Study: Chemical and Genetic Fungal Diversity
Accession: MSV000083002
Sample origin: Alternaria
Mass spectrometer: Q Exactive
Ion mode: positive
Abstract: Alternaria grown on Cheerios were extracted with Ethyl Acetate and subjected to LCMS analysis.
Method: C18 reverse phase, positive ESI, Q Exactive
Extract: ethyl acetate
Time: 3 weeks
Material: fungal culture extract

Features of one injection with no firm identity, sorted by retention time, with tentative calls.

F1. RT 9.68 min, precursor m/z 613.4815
(67.054 m/z, 290) [C5H7+]
(69.070 m/z, 157) [C5H9+]
(81.070 m/z, 422) [C6H9+]
(83.085 m/z, 154) [C6H11+]
(93.070 m/z, 217) [C7H9+]
(95.085 m/z, 392) [C7H11+]
(107.085 m/z, 177) [C8H11+]
(109.101 m/z, 223) [C8H13+]
(119.085 m/z, 159) [C9H11+]
(121.101 m/z, 184)
(133.101 m/z, 215) [C10H13+]
(135.117 m/z, 158) [C10H15+]
(147.116 m/z, 203) [C11H15+]
(159.116 m/z, 149) [C12H15+]
(161.132 m/z, 155) [C12H17+]
(259.205 m/z, 196) [C18H27O+]
(292.154 m/z, 339)
(304.154 m/z, 159)
(337.273 m/z, 145) [C21H37O3+]
(570.450 m/z, 305)
(571.453 m/z, 235)
(613.480 m/z, 1000) [precursor]
Call: Tentative composition C39H65O5+.

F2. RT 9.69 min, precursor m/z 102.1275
(56.050 m/z, 11)
(57.070 m/z, 94) [C4H9+]
(58.065 m/z, 41) [C3H8N+]
(59.061 m/z, 59)
(60.045 m/z, 7)
(60.056 m/z, 18)
(60.064 m/z, 6)
(72.081 m/z, 16) [C4H10N+]
(74.060 m/z, 11)
(74.096 m/z, 126) [C4H12N+]
(84.081 m/z, 20)
(85.028 m/z, 11)
(85.065 m/z, 8)
(102.128 m/z, 1000) [precursor]
Call: [M+H]+ of C6H15N; best candidate, uncertain: Triethylamine, CCN(CC)CC. Likely class: Organonitrogen compounds.
Chance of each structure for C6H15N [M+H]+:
  Triethylamine, CCN(CC)CC, p=0.61
  N,N-dimethylbutylamine, CCCCN(C)C, p=0.04
  hexylamine, CCCCCCN, p=0.03
  not listed, p=0.32

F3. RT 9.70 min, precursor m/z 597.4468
(59.049 m/z, 12)
(67.054 m/z, 10)
(81.070 m/z, 13) [C6H9+]
(95.085 m/z, 12)
(170.154 m/z, 9)
(192.138 m/z, 13)
(245.150 m/z, 20) [C14H22NaO2+]
(264.122 m/z, 29)
(282.133 m/z, 24)
(299.197 m/z, 29) [C18H28NaO2+]
(303.228 m/z, 13) [C18H32NaO2+]
(317.208 m/z, 38) [C18H30NaO3+]
(319.223 m/z, 298) [C18H32NaO3+]
(320.226 m/z, 25)
(579.436 m/z, 15) [C36H60NaO4+]
(597.447 m/z, 1000) [precursor]
Call: Tentative composition C36H62NaO5+.

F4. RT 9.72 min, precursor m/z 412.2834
(95.085 m/z, 45) [C7H11+]
(97.065 m/z, 47) [C6H9O+]
(109.101 m/z, 46) [C8H13+]
(119.085 m/z, 46) [C9H11+]
(143.085 m/z, 95) [C11H11+]
(170.117 m/z, 169) [C9H16NO2+]
(182.117 m/z, 708) [C10H16NO2+]
(183.120 m/z, 48)
(196.096 m/z, 103) [C10H14NO3+]
(196.133 m/z, 74) [C11H18NO2+]
(201.163 m/z, 45) [C15H21+]
(213.163 m/z, 133) [C16H21+]
(214.107 m/z, 1000)
(215.110 m/z, 63)
(217.195 m/z, 80) [C16H25+]
(224.164 m/z, 72) [C13H22NO2+]
(225.163 m/z, 99) [C17H21+]
(231.174 m/z, 84) [C16H23O+]
(243.174 m/z, 41) [C17H23O+]
(384.289 m/z, 65) [C25H38NO2+]
(394.273 m/z, 205) [C26H36NO2+]
(412.283 m/z, 440) [precursor]
Call: Composition C26H38NO3+; not identified further. Likely class: Prenol lipids.

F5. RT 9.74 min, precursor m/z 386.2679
(95.085 m/z, 70) [C7H11+]
(119.085 m/z, 51) [C9H11+]
(121.101 m/z, 39)
(135.117 m/z, 42) [C10H15+]
(147.117 m/z, 36)
(170.117 m/z, 468) [C9H16NO2+]
(171.120 m/z, 36)
(173.132 m/z, 298) [C13H17+]
(175.148 m/z, 90) [C13H19+]
(182.117 m/z, 69) [C10H16NO2+]
(189.163 m/z, 65) [C14H21+]
(191.179 m/z, 145) [C14H23+]
(196.096 m/z, 94) [C10H14NO3+]
(196.133 m/z, 257) [C11H18NO2+]
(199.148 m/z, 75) [C15H19+]
(214.107 m/z, 1000)
(215.110 m/z, 66)
(311.186 m/z, 51)
(358.273 m/z, 44) [C23H36NO2+]
(368.257 m/z, 514) [C24H34NO2+]
(369.260 m/z, 81)
(386.268 m/z, 713) [precursor]
Call: Ion C24H36NO3+, likely [M+H]+ of C24H35NO3; structure open.

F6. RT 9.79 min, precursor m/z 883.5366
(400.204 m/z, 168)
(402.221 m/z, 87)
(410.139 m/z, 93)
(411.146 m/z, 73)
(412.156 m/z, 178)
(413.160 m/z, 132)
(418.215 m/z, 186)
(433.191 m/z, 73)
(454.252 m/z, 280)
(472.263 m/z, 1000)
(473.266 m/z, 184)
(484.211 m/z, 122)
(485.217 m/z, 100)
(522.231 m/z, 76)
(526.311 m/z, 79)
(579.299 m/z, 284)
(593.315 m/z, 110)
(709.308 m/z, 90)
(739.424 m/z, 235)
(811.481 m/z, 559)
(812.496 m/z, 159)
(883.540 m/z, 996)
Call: No formula scored well. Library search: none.

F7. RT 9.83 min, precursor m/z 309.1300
(55.054 m/z, 11) [C4H7+]
(57.070 m/z, 7) [C4H9+]
(59.049 m/z, 39) [C3H7O+]
(67.054 m/z, 11) [C5H7+]
(69.070 m/z, 14) [C5H9+]
(81.070 m/z, 15) [C6H9+]
(83.085 m/z, 14) [C6H11+]
(93.070 m/z, 10) [C7H9+]
(95.085 m/z, 16) [C7H11+]
(97.101 m/z, 6) [C7H13+]
(98.060 m/z, 20)
(107.086 m/z, 5) [C8H11+]
(109.101 m/z, 11) [C8H13+]
(123.117 m/z, 11) [C9H15+]
(173.096 m/z, 17) [C12H13O+]
(309.130 m/z, 1000) [precursor]
Call: Ion C14H22NaO6+, likely [M+Na]+ of C14H22O6; structure open.

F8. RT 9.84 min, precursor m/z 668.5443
(55.054 m/z, 217) [C4H7+]
(57.070 m/z, 205) [C4H9+]
(60.045 m/z, 255)
(67.054 m/z, 787) [C5H7+]
(69.070 m/z, 508) [C5H9+]
(79.054 m/z, 221) [C6H7+]
(81.070 m/z, 832) [C6H9+]
(83.085 m/z, 543) [C6H11+]
(93.070 m/z, 435) [C7H9+]
(95.085 m/z, 762) [C7H11+]
(97.101 m/z, 367) [C7H13+]
(107.085 m/z, 329) [C8H11+]
(109.101 m/z, 836) [C8H13+]
(121.101 m/z, 412)
(135.117 m/z, 337) [C10H15+]
(149.132 m/z, 315) [C11H17+]
(229.143 m/z, 226) [C12H21O4+]
(277.216 m/z, 244) [C18H29O2+]
(339.288 m/z, 987) [C21H39O3+]
(351.252 m/z, 257) [C21H35O4+]
(493.388 m/z, 854) [C30H53O5+]
(533.419 m/z, 1000)
Call: Tentative composition C39H74NO7+.
